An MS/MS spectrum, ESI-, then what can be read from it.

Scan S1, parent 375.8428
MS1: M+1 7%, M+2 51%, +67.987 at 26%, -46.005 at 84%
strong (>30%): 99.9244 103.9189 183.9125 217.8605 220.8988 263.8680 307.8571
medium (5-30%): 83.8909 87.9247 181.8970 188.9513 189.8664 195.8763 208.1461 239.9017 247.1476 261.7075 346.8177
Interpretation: Reads as inorganic or metal-containing ion. Retention time: 93 s. Collision energy 40.

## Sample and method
Organism or sample type: Edwardsiella tarda
Instrument: Agilent 6470A
Sample: treatment: control (no arginine); strain: ATCC 15947; medium: M9 minimal medium; material: Bacterial cells; time: 5 h; chromatography: Normal phase; Agilent ZORBAX Eclipse Plus C18 (100 x 2.1 mm, 3.5 µm)
Project: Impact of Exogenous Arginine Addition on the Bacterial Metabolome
